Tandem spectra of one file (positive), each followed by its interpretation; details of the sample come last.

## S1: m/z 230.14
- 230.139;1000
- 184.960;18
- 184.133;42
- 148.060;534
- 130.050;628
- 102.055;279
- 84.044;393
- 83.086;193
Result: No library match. Formula: undetermined. Fragments with one fitting formula: 130.050 C5H8NO3+, 102.055 C4H8NO2+, 84.044 C4H6NO+, 83.086 C6H11+. Often a marker: 84.044 (glutamate or glutamine fragment); isomers are possible. tR 121 s.

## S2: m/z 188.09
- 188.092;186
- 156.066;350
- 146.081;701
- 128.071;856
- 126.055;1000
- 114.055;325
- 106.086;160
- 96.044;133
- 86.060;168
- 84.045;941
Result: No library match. Formula: undetermined. Fragments with one fitting formula: 156.066 C7H10NO3+, 146.081 C6H12NO3+, 128.071 C6H10NO2+, 126.055 C6H8NO2+, 114.055 C5H8NO2+, 106.086 C4H12NO2+, 96.044 C5H6NO+, 86.060 C4H8NO+, 84.045 C4H6NO+. Often a marker: 84.045 (glutamate or glutamine fragment); isomers are possible. tR 100 s.

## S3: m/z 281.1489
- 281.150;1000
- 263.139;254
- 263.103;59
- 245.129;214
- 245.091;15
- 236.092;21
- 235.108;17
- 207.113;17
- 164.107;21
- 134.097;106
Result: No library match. Formula: undetermined. Fragments with one fitting formula: 134.097 C9H12N+. tR 104 s.

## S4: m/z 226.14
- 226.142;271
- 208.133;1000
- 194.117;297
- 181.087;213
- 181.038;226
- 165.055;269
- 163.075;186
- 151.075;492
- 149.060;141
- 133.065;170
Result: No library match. Formula: undetermined. tR 114 s.

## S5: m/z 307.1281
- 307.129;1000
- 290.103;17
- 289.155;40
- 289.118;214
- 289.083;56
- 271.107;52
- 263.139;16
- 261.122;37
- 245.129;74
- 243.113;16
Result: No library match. Formula: undetermined. tR 118 s.

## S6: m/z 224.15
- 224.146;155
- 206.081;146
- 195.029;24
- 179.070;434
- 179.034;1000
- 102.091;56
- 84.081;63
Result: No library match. Formula: undetermined. Fragments with one fitting formula: 102.091 C5H12NO+. tR 120 s.

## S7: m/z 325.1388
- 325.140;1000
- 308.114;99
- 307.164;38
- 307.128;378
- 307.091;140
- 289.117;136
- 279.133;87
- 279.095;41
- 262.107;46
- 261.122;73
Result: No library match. Formula: undetermined. tR 116 s.

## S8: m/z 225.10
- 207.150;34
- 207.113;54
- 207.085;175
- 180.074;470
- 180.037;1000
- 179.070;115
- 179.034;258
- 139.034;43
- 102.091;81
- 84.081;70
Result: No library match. Formula: undetermined. Fragments with one fitting formula: 102.091 C5H12NO+, 84.081 C5H10N+. tR 119 s.

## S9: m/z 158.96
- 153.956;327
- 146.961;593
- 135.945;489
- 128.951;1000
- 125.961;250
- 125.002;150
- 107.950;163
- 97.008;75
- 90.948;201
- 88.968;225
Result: Likely inorganic or metal-containing ion. Estimated probability 0.80. tR 105 s.

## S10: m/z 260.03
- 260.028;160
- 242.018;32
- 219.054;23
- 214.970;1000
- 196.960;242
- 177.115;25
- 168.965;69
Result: Likely inorganic or metal-containing ion. Estimated probability 0.80. tR 119 s.

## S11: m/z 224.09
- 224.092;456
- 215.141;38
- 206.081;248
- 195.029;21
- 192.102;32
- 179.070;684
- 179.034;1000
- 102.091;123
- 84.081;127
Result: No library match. Formula: undetermined. Fragments with one fitting formula: 102.091 C5H12NO+, 84.081 C5H10N+. tR 101 s.

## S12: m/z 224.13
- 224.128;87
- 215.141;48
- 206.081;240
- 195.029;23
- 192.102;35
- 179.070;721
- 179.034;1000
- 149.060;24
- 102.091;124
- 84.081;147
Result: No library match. Formula: undetermined. Fragments with one fitting formula: 102.091 C5H12NO+, 84.081 C5H10N+. tR 102 s.

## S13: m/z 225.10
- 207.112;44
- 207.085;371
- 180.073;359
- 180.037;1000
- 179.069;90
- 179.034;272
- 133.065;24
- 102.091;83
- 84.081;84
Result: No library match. Formula: undetermined. Fragments with one fitting formula: 102.091 C5H12NO+, 84.081 C5H10N+. tR 112 s.

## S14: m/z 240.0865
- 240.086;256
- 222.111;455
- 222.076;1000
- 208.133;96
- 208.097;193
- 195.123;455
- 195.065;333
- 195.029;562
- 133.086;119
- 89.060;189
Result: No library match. Formula: undetermined. Fragments with one fitting formula: 89.060 C4H9O2+. Often a marker: 89.060 (polyethylene glycol unit); isomers are possible. tR 101 s.

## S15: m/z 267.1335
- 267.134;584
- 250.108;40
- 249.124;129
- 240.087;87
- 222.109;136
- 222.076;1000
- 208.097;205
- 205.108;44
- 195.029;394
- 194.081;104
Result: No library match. Formula: undetermined. tR 118 s.

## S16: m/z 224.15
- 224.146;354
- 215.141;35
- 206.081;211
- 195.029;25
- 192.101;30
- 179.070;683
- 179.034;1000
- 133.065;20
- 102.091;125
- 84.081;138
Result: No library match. Formula: undetermined. Fragments with one fitting formula: 102.091 C5H12NO+. tR 102 s.

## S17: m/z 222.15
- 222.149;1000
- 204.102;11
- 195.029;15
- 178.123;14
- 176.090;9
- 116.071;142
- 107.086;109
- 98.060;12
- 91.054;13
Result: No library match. Formula: undetermined. Fragments with one fitting formula: 116.071 C5H10NO2+, 107.086 C8H11+, 98.060 C5H8NO+, 91.054 C7H7+. tR 117 s.

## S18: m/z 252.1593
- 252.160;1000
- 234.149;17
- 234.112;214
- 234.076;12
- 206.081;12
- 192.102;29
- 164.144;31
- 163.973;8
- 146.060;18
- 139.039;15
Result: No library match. Formula: undetermined. Fragments with one fitting formula: 164.144 C11H18N+, 139.039 C7H7O3+. tR 109 s.

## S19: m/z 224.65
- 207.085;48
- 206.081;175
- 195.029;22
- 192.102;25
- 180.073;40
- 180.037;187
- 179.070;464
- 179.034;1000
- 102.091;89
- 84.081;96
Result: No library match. Formula: undetermined. tR 116 s.

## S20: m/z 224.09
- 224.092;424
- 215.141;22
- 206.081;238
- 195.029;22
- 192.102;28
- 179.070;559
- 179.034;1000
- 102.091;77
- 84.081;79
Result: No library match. Formula: undetermined. Fragments with one fitting formula: 102.091 C5H12NO+, 84.081 C5H10N+. tR 107 s.

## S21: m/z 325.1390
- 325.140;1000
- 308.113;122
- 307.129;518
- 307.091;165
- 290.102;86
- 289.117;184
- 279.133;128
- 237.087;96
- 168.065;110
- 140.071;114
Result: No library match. Formula: undetermined. Fragments with one fitting formula: 140.071 C7H10NO2+. tR 123 s.

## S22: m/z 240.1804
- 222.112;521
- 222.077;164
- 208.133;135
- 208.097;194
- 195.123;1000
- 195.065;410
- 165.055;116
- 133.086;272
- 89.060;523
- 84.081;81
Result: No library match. Formula: undetermined. tR 106 s.

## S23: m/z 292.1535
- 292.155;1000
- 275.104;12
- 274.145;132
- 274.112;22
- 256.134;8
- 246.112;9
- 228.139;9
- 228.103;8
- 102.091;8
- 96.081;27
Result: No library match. Formula: undetermined. Fragments with one fitting formula: 102.091 C5H12NO+, 96.081 C6H10N+. tR 118 s.

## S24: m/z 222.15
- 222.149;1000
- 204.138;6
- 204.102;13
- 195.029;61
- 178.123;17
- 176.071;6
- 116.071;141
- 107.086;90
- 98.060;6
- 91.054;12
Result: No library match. Formula: undetermined. Fragments with one fitting formula: 116.071 C5H10NO2+, 107.086 C8H11+, 91.054 C7H7+. tR 99 s.

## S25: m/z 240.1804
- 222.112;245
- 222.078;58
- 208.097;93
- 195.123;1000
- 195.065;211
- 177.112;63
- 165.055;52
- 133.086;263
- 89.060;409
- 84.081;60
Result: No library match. Formula: undetermined. tR 112 s.

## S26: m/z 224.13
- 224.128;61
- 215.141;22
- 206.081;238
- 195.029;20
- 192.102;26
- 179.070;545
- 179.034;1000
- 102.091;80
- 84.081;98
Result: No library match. Formula: undetermined. Fragments with one fitting formula: 102.091 C5H12NO+, 84.081 C5H10N+. tR 108 s.

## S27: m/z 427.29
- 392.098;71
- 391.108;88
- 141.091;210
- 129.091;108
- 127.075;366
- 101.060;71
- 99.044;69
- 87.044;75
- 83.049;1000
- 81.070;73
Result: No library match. Formula: undetermined. Fragments with one fitting formula: 141.091 C8H13O2+, 129.091 C7H13O2+, 127.075 C7H11O2+, 101.060 C5H9O2+, 87.044 C4H7O2+, 83.049 C5H7O+, 81.070 C6H9+. tR 104 s.

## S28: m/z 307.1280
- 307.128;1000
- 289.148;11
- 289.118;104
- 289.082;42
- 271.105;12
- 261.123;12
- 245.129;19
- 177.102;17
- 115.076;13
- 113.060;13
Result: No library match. Formula: undetermined. Fragments with one fitting formula: 115.076 C6H11O2+, 113.060 C6H9O2+. tR 111 s.

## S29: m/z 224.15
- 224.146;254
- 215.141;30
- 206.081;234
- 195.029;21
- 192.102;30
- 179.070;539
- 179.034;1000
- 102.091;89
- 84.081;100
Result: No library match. Formula: undetermined. Fragments with one fitting formula: 102.091 C5H12NO+. tR 108 s.

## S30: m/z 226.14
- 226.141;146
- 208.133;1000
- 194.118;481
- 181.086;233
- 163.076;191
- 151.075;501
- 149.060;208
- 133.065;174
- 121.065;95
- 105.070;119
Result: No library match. Formula: undetermined. tR 120 s.

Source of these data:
Source given for the study: environmental samples
MS platform: Q Exactive
Study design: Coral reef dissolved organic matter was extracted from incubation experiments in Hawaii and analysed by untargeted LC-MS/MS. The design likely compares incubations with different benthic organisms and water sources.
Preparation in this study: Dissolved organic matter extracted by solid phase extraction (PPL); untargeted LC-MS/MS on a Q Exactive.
Extract: solid phase extraction PPL
Setting: coral reef incubation experiment
Material: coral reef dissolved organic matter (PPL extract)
Project: Coral reef DOM - REACTOME Hawaii 2017
Accession: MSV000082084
